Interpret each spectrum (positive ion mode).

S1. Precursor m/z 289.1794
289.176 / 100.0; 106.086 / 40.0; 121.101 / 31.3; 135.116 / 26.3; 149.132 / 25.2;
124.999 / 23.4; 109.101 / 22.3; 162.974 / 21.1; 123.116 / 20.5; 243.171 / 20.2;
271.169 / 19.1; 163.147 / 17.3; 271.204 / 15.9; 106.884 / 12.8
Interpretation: The ion is C18H25O3+. RT 2918 s.
Peak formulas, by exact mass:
- 109.101 = C8H13+ (loss of C10H12O3)
- 121.101 = C9H13+ (loss of C9H12O3)
- 123.116 = C9H15+ (loss of C9H10O3)
- 135.116 = C10H15+ (loss of C8H10O3)
- 149.132 = C11H17+ (loss of C7H8O3)
- 163.147 = C12H19+ (loss of C6H6O3)
- 271.169 = C18H23O2+ (loss of H2O)
- 289.176 = precursor
Ranked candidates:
- 0.10 CC1C2CCC3=CC(=O)C=CC3(C)C2CCC1(C)C(=O)O as [M+H]+
- 0.03 CC(C)=CCCC(C)=CCCC(C)=CC=C(C(=O)O)C(=O)O as [M+H-H2O]+
- 0.87 something else

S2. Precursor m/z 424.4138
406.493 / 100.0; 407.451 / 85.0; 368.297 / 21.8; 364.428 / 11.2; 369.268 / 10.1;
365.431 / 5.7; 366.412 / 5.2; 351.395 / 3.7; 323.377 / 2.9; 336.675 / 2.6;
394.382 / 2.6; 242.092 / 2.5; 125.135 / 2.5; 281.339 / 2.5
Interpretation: Tentative composition C27H54NO2+. This scan alone may not settle the call. Much of the strong signal is not assigned to this ion. RT 2960 s.

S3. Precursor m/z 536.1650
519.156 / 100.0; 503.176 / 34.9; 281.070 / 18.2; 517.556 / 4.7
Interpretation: Reads as siloxane background ion. This scan alone may not settle the call. RT 2833 s.

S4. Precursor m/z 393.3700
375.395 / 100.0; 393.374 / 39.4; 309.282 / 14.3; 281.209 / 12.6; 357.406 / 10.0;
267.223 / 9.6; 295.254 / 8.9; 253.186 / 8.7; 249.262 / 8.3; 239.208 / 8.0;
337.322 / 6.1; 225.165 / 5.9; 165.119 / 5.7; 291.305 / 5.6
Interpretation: Tentative composition C26H49O2+. This scan alone may not settle the call. Much of the strong signal is not assigned to this ion. RT 2799 s.

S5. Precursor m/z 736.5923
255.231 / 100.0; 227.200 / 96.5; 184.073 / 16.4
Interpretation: Ranked ion formulas (unconfirmed): C40H82NO10+, score 0.54. Assuming C40H82NO10+: assigned ions: 255.231 C16H31O2+, 227.200 C14H27O2+. RT 2978 s.

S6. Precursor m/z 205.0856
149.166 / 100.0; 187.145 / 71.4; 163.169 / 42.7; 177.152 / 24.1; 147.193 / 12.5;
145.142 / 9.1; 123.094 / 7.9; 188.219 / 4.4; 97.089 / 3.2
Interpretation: The ion is C12H13O3+. This scan alone may not settle the call. Much of the strong signal is not assigned to this ion. RT 2900 s.

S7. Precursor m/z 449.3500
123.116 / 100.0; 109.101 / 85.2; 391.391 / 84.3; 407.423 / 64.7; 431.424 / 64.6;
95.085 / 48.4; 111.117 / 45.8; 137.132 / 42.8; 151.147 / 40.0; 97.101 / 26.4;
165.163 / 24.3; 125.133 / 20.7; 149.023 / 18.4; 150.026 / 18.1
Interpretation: Small ions: 165.163 C12H21+, 125.133 C9H17+, 123.116 C9H15+, 111.117 C8H15+, 109.101 C8H13+, 97.101 C7H13+, 95.085 C7H11+. RT 2934 s.

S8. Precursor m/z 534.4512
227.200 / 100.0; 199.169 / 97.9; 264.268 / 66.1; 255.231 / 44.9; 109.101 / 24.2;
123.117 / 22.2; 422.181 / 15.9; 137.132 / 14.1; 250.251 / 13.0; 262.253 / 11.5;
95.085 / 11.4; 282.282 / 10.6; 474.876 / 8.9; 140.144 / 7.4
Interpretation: Tentative composition C33H60NO4+. RT 2861 s.
Peak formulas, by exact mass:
- 95.085 = C7H11+
- 109.101 = C8H13+
- 123.117 = C9H15+
- 137.132 = C10H17+
- 140.144 = C9H18N+
- 199.169 = C12H23O2+
- 227.200 = C14H27O2+
- 250.251 = C17H32N+
- 255.231 = C16H31O2+
- 262.253 = C18H32N+
- 264.268 = C18H34N+

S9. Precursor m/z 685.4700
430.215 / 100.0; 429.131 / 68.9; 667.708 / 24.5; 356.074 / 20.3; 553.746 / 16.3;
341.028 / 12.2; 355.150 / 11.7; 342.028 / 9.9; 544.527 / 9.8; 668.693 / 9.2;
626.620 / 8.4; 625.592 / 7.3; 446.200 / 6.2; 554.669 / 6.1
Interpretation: Reads as siloxane background ion. This scan alone may not settle the call. RT 2814 s.

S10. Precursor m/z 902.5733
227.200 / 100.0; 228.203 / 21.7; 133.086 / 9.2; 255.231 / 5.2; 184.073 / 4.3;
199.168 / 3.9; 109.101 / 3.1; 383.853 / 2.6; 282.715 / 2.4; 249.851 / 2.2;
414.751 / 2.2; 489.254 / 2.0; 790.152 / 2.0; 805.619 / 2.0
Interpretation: Probably PI 38:5, C47H81O13P, as [M+NH4]+. Another ion of the same compound would help confirm this. RT 2943 s.
Peak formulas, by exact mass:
- 184.073 = C5H15NO4P+
- 227.200 = C14H27O2+
- 255.231 = C16H31O2+

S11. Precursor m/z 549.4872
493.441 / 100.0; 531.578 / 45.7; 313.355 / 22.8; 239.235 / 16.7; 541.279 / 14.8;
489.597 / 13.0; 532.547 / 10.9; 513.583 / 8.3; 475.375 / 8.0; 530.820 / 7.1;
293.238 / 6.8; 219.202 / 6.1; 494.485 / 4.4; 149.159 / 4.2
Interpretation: The ion is C35H65O4+. This scan alone may not settle the call. RT 2816 s.

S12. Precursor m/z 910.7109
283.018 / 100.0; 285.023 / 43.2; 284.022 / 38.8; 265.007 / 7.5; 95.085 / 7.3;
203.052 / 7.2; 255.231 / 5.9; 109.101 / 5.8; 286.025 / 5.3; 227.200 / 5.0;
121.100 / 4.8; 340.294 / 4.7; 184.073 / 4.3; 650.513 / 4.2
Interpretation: Small ions: 109.101 C8H13+, 95.085 C7H11+. RT 2908 s.

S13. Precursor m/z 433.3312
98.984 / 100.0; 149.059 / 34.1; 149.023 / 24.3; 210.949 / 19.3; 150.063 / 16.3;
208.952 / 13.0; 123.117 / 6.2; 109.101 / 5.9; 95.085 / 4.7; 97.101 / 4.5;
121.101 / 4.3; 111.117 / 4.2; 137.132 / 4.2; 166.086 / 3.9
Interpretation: Small ions: 123.117 C9H15+, 109.101 C8H13+. RT 2837 s.

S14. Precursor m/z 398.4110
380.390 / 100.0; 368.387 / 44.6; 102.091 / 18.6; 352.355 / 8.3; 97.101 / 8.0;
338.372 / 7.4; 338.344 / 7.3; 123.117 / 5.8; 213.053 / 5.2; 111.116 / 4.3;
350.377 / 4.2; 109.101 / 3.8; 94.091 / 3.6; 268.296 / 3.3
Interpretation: Small ions: 123.117 C9H15+, 97.101 C7H13+. RT 2845 s.

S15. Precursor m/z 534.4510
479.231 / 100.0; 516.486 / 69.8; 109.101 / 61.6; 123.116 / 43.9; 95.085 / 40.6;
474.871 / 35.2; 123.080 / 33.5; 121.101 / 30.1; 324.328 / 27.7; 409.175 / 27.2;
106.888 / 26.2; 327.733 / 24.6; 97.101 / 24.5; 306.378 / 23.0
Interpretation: Small ions: 123.116 C9H15+, 121.101 C9H13+, 109.101 C8H13+, 97.101 C7H13+, 95.085 C7H11+. RT 2921 s.

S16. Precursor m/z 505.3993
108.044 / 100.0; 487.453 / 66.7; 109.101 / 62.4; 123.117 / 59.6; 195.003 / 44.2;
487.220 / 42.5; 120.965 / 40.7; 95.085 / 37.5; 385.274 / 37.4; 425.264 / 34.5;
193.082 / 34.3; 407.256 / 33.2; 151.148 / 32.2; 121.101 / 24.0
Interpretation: Small ions: 151.148 C11H19+, 123.117 C9H15+, 121.101 C9H13+, 109.101 C8H13+, 95.085 C7H11+. RT 2808 s.

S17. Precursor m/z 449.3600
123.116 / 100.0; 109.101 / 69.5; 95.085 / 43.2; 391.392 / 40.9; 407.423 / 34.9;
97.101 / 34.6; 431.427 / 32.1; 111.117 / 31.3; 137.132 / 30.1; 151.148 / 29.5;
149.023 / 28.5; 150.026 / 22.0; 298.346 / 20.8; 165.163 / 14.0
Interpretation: Small ions: 165.163 C12H21+, 151.148 C11H19+, 137.132 C10H17+, 123.116 C9H15+, 111.117 C8H15+, 109.101 C8H13+, 97.101 C7H13+, 95.085 C7H11+. Ranked ion formulas (unconfirmed): C28H49O4+, score 0.23. RT 2874 s.

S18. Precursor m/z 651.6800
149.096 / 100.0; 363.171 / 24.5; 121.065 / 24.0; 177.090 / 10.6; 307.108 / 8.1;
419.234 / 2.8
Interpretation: Tentative composition C42H87N2O2+. RT 2839 s.
Peak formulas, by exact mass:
- 121.065 = C8H9O+
- 149.096 = C10H13O+

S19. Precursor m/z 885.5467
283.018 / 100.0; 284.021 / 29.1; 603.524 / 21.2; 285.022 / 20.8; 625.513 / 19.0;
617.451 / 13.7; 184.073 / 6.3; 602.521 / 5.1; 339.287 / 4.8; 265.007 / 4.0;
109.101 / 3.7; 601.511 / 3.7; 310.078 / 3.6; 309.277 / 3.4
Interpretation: Tentative composition C47H82O13P+. RT 2958 s.

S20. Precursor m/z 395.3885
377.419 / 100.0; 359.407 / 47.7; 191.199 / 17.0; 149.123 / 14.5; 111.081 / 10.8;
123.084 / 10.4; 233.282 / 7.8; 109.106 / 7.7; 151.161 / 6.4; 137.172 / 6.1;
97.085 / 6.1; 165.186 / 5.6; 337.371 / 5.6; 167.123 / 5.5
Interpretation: The ion is C26H51O2+. This scan alone may not settle the call. Much of the strong signal is not assigned to this ion. RT 2826 s.

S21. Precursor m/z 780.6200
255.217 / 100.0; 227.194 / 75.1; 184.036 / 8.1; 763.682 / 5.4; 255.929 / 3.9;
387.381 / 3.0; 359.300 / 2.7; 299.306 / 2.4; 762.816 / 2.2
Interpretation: The ion is C42H86NO11+. This scan alone may not settle the call. RT 2907 s.

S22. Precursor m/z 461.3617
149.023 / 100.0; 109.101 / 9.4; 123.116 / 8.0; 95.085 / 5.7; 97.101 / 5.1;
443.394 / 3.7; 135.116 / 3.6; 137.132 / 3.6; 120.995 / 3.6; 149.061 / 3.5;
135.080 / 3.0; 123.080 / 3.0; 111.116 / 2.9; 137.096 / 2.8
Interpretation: Likely formula C29H48O4 ([M+H]+, ion C29H49O4+). Likely class: Benzene and substituted derivatives. RT 2979 s.
Peak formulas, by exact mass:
- 95.085 = C7H11+
- 97.101 = C7H13+
- 109.101 = C8H13+
- 123.116 = C9H15+
- 149.023 = C8H5O3+
Ranked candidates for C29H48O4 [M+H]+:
- 0.19 1-O-decyl 2-O-undecyl benzene-1,2-dicarboxylate, CCCCCCCCCCCOC(=O)c1ccccc1C(=O)OCCCCCCCCCC
- 0.07 2-henicosoxycarbonylbenzoic acid, CCCCCCCCCCCCCCCCCCCCCOC(=O)c1ccccc1C(=O)O
- 0.03 1-O-decyl 2-O-(9-methyldecyl) benzene-1,2-dicarboxylate, CCCCCCCCCCOC(=O)c1ccccc1C(=O)OCCCCCCCCC(C)C
- 0.71 something else

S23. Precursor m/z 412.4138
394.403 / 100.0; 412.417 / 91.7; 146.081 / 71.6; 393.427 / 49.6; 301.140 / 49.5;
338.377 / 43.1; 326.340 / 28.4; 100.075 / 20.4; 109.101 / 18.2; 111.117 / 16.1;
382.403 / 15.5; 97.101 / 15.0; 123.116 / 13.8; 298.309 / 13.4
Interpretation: Likely formula C26H53NO2 ([M+H]+, ion C26H54NO2+). This scan alone may not settle the call. RT 2947 s.
Peak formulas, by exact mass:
- 97.101 = C7H13+
- 100.075 = C5H10NO+
- 109.101 = C8H13+
- 111.117 = C8H15+
- 123.116 = C9H15+
- 298.309 = C19H40NO+ (loss of C7H14O)
- 326.340 = C21H44NO+ (loss of C5H10O)
- 338.377 = C23H48N+ (loss of C3H6O2)
- 382.403 = C25H52NO+ (loss of CH2O)
- 394.403 = C26H52NO+ (loss of H2O)
- 412.417 = precursor

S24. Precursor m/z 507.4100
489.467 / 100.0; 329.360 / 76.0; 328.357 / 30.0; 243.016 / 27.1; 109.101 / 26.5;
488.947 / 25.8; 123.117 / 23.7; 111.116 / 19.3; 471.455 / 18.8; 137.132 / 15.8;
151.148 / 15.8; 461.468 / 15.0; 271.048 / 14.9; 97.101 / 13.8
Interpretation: Small ions: 151.148 C11H19+, 137.132 C10H17+, 123.117 C9H15+, 111.116 C8H15+, 109.101 C8H13+, 97.101 C7H13+. RT 2909 s.

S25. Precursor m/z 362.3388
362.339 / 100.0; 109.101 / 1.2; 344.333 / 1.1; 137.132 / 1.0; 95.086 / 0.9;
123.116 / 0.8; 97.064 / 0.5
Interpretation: Tentative composition C24H44NO+. This scan alone may not settle the call. RT 2951 s.
Peak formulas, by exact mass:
- 95.086 = C7H11+
- 97.064 = C6H9O+
- 109.101 = C8H13+
- 123.116 = C9H15+
- 137.132 = C10H17+
- 344.333 = C24H42N+ (loss of H2O)
- 362.339 = precursor

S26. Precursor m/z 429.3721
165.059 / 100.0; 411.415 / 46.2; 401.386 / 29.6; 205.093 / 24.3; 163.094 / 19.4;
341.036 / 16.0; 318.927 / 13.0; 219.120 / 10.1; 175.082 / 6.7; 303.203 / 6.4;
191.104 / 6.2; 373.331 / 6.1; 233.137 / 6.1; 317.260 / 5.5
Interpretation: The ion is C29H49O2+. This scan alone may not settle the call. Much of the strong signal is not assigned to this ion. RT 2924 s.

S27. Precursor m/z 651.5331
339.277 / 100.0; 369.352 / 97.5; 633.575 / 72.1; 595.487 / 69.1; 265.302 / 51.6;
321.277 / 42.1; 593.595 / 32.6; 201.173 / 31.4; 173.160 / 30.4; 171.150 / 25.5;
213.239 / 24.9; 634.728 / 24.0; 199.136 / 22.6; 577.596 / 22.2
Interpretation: Tentative composition C43H71O4+. This scan alone may not settle the call. RT 2934 s.

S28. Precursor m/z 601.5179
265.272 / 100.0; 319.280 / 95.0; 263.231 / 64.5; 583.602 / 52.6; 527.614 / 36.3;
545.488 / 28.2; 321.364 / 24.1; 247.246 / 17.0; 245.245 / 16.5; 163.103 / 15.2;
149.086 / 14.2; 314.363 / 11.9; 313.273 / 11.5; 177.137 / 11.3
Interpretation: Tentative composition C39H69O4+. RT 2929 s.

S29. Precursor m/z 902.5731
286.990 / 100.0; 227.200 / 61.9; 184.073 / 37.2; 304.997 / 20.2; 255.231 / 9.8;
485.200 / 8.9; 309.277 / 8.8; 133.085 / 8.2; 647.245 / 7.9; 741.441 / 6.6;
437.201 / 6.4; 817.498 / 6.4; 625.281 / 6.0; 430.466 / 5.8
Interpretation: Tentative composition C47H85NO13P+. Another ion of the same compound would help confirm this. RT 2883 s.
Peak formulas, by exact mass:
- 184.073 = C5H15NO4P+
- 227.200 = C14H27O2+
- 255.231 = C16H31O2+
- 309.277 = C20H37O2+
- 817.498 = C46H74O10P+ (loss of CH11NO3)

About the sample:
Source: Homo sapiens
MS platform: LTQ Orbitrap Velos
Sample metadata: treatment: mock infection (control); time: 12 h; material: primary lung fibroblasts; method: lipidomics LC-MS/MS, HSST3 column, positive mode
Data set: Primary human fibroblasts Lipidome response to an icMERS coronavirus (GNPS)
